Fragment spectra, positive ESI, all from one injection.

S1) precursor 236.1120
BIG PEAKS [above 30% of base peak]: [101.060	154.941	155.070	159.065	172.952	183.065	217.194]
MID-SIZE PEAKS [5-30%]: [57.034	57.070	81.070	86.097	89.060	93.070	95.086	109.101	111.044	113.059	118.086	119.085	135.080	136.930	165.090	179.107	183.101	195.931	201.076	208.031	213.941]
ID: Best ion formula, uncertain: C9H18NO6+. Estimated probability 0.89. Retention time: 2.9 min.
Fragment ions: 201.076 C9H13O5+ (loss of H2O + NH3); 183.065 C9H11O4+ (loss of 2 H2O + NH3); 159.065 C7H11O4+ (loss of C2H7NO2); 155.070 C8H11O3+ (loss of CH7NO3); 113.059 C6H9O2+; 111.044 C6H7O2+; 109.101 C8H13+; 101.060 C5H9O2+; 95.086 C7H11+; 93.070 C7H9+; 89.060 C4H9O2+; 81.070 C6H9+; 57.070 C4H9+; 57.034 C3H5O+
Candidates for C9H14O6 [M+NH4]+, with the chance of each: 35% triacetin, CC(=O)OCC(COC(C)=O)OC(C)=O; 65% other

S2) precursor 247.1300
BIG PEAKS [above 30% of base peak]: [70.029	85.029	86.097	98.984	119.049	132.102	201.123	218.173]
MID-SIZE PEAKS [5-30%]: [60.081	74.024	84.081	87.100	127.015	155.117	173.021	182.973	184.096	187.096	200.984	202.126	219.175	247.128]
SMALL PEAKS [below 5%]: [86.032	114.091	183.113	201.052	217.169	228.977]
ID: Ion C10H19N2O5+, likely [M+H]+ of C10H18N2O5; structure open. Estimated probability 0.83. Retention time: 2.7 min.
Fragment ions: 247.128 precursor; 201.123 C9H17N2O3+ (loss of CH2O2); 187.096 C9H15O4+ (loss of CH4N2O); 184.096 C9H14NO3+ (loss of CH5NO2); 155.117 C8H15N2O+ (loss of C2H4O4); 132.102 C6H14NO2+; 119.049 C8H7O+; 86.097 C5H12N+; 85.029 C4H5O2+; 84.081 C5H10N+; 74.024 C2H4NO2+; 70.029 C3H4NO+; 60.081 C3H10N+

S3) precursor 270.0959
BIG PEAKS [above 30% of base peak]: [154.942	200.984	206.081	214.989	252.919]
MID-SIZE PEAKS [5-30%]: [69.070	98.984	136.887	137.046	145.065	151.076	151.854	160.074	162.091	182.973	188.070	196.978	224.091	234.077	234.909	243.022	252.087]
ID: Ion C12H16NO6+, likely [M+H]+ of C12H15NO6; structure open. Much of the strong signal is not assigned to this ion. Retention time: 2.7 min.

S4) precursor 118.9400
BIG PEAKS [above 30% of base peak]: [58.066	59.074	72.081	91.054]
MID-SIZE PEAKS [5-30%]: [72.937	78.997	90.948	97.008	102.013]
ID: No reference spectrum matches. Formula: undetermined. Retention time: 3.0 min.

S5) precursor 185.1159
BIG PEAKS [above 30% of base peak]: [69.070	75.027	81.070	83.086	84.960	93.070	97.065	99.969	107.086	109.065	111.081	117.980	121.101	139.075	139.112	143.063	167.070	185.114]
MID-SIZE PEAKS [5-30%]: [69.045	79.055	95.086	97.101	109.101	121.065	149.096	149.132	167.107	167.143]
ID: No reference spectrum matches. Formula: undetermined. Neutral losses: 2 H2O to 149.096, CH2O2 to 139.112, C2H6O to 139.075, CH2O2 + H2O to 121.101. Fragments with one fitting formula: 167.107 C10H15O2+, 139.112 C9H15O+, 121.101 C9H13+, 111.081 C7H11O+, 109.101 C8H13+, 109.065 C7H9O+, 107.086 C8H11+, 97.101 C7H13+, 97.065 C6H9O+, 95.086 C7H11+, 93.070 C7H9+, 83.086 C6H11+, 81.070 C6H9+, 79.055 C6H7+, 69.070 C5H9+. Retention time: 3.0 min.

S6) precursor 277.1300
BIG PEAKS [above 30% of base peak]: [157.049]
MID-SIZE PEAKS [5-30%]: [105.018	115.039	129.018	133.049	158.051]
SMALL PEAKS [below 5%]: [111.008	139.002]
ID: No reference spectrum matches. Formula: undetermined. Fragments with one fitting formula: 115.039 C5H7O3+, 105.018 C3H5O4+. Retention time: 2.9 min.

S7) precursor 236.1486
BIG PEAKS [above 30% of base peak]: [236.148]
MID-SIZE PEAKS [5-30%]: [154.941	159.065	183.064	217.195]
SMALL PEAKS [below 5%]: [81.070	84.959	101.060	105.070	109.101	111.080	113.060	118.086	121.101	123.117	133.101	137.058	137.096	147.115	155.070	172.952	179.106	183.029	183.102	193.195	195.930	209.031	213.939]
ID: Best ion formula, uncertain: C10H22NO5+. A better scan would help confirm this. Estimated probability 0.81. Retention time: 2.9 min.
Fragment ions: 236.148 precursor; 183.102 C10H15O3+ (loss of 2 H2O + NH3); 159.065 C7H11O4+ (loss of C3H11NO); 155.070 C8H11O3+ (loss of C2H11NO2); 137.096 C9H13O+ (loss of CH9NO4); 123.117 C9H15+; 121.101 C9H13+; 113.060 C6H9O2+; 111.080 C7H11O+; 109.101 C8H13+; 105.070 C8H9+; 101.060 C5H9O2+; 81.070 C6H9+

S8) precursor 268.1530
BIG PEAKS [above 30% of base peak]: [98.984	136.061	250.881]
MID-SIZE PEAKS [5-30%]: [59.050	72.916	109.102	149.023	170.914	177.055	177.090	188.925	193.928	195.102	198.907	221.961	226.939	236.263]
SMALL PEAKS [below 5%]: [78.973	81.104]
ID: Best ion formula, uncertain: C14H22NO4+. A better scan would help confirm this. Much of the strong signal is not assigned to this ion. Retention time: 2.8 min.

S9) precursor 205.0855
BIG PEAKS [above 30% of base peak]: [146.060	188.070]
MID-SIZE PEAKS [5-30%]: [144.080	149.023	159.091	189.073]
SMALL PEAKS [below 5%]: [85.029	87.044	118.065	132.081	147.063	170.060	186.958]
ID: Best ion formula, uncertain: C12H13O3+. A better scan would help confirm this. Much of the strong signal is not assigned to this ion. Retention time: 2.9 min.

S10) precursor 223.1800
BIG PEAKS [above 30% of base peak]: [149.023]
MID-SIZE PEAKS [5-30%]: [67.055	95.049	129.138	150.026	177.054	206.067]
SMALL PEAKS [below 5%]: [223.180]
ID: The ion is C13H23N2O+. A better scan would help confirm this. Much of the strong signal is not assigned to this ion. Retention time: 2.7 min.

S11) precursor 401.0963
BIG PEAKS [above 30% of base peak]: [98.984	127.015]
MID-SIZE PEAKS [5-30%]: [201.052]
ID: Best ion formula, uncertain: C10H27O12P2+. Estimated probability 0.81. Retention time: 2.8 min.
Fragment ions: 201.052 C5H14O6P+; 127.015 C2H8O4P+; 98.984 H4O4P+
Candidates for C5H13O6P [2M+H]+, with the chance of each: 30% 2,3-dihydroxypropyl ethyl hydrogen phosphate, CCOP(=O)(O)OCC(O)CO; 19% 1,3-dihydroxypropan-2-yl ethyl hydrogen phosphate, CCOP(=O)(O)OC(CO)CO; 51% other

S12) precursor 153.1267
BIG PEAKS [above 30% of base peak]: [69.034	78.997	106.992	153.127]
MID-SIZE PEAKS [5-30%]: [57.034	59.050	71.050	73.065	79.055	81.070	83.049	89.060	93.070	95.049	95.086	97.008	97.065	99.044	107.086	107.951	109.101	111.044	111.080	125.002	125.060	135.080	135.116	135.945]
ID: Ion C10H17O+, likely [M+H]+ of C10H16O; structure open. Estimated probability 0.73. Retention time: 3.0 min.
Fragment ions: 153.127 precursor; 135.116 C10H15+ (loss of H2O); 111.080 C7H11O+ (loss of C3H6); 109.101 C8H13+ (loss of C2H4O); 107.086 C8H11+ (loss of C2H6O); 97.065 C6H9O+ (loss of C4H8); 95.086 C7H11+ (loss of C3H6O); 95.049 C6H7O+ (loss of C4H10); 93.070 C7H9+ (loss of C3H8O); 83.049 C5H7O+ (loss of C5H10); 81.070 C6H9+ (loss of C4H8O); 79.055 C6H7+ (loss of C4H10O); 73.065 C4H9O+ (loss of C6H8); 71.050 C4H7O+ (loss of C6H10); 69.034 C4H5O+ (loss of C6H12); 59.050 C3H7O+ (loss of C7H10); 57.034 C3H5O+ (loss of C7H12)
Candidates for C10H16O [M+H]+, with the chance of each: 4% Pinocarveol, C=C1C(O)CC2CC1C2(C)C; 4% Pulegone, CC(C)=C1CCC(C)CC1=O; 3% Myrtenol, CC1(C)C2CC=C(CO)C1C2; 3% Fenchone, CC12CCC(C1)C(C)(C)C2=O; 86% other

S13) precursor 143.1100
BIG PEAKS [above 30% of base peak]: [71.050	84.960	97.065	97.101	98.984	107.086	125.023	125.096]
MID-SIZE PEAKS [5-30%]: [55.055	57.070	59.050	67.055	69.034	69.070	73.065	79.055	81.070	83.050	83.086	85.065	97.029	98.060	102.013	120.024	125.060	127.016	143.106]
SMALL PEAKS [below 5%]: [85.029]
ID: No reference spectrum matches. Formula: undetermined. Retention time: 2.9 min.

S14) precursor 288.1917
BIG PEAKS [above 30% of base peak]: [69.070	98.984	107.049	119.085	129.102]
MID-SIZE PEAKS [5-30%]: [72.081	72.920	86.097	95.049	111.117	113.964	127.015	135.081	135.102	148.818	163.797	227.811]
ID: Best ion formula, uncertain: C13H26N3O4+. Estimated probability 0.73. Retention time: 2.8 min.
Fragment ions: 135.102 C6H15O3+; 135.081 C9H11O+; 129.102 C6H13N2O+; 119.085 C9H11+; 111.117 C8H15+; 107.049 C7H7O+; 95.049 C6H7O+; 86.097 C5H12N+; 72.081 C4H10N+; 69.070 C5H9+

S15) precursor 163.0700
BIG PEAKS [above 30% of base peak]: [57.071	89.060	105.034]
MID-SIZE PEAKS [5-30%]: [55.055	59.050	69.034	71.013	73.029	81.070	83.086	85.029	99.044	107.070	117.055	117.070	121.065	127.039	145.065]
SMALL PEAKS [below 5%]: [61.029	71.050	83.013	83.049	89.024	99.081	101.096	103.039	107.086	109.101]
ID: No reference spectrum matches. Formula: undetermined. Fragments with one fitting formula: 117.055 C5H9O3+, 107.070 C4H11O3+, 89.060 C4H9O2+, 85.029 C4H5O2+, 73.029 C3H5O2+, 71.013 C3H3O2+, 59.050 C3H7O+. Possible markers: 89.060 (polyethylene glycol unit). Retention time: 2.8 min.

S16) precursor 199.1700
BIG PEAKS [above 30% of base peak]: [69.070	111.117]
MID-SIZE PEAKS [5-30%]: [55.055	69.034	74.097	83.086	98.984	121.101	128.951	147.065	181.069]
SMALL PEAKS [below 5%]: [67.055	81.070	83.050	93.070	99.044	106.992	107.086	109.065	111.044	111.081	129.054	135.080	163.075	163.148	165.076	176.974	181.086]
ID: Ion C12H23O2+, likely [M+H]+ of C12H22O2; structure open. Estimated probability 0.78. Retention time: 2.9 min.
Fragment ions: 121.101 C9H13+ (loss of C3H10O2); 111.117 C8H15+ (loss of C4H8O2); 83.086 C6H11+; 69.070 C5H9+; 69.034 C4H5O+; 55.055 C4H7+

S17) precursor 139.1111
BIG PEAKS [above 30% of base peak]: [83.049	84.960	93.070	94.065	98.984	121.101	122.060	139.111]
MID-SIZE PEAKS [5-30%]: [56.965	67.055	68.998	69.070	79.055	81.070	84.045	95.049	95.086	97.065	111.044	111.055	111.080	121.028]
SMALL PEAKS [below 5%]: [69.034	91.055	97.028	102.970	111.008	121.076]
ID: The ion is C9H15O+. Much of the strong signal is not assigned to this ion. Retention time: 2.9 min.

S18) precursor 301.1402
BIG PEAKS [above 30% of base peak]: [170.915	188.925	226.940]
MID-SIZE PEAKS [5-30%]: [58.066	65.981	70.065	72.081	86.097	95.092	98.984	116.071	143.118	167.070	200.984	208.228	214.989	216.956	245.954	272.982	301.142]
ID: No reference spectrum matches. Formula: undetermined. Fragments with one fitting formula: 143.118 C7H15N2O+, 116.071 C5H10NO2+, 86.097 C5H12N+, 70.065 C4H8N+, 58.066 C3H8N+. Retention time: 2.8 min.

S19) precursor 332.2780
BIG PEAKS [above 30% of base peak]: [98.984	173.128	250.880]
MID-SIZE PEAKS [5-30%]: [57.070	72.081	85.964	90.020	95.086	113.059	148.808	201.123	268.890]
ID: Best ion formula, uncertain: C18H38NO4+. This spectrum alone may not be enough to confirm it. Much of the strong signal is not assigned to this ion. Retention time: 3.0 min.

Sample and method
Listed for the study as a whole: Bacteria, Fungi
MS platform: Q Exactive Plus
Preparation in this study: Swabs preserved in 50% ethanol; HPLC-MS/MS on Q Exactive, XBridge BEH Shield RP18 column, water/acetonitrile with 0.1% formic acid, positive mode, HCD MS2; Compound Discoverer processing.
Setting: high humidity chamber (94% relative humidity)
Material: building material coupon swab
Project: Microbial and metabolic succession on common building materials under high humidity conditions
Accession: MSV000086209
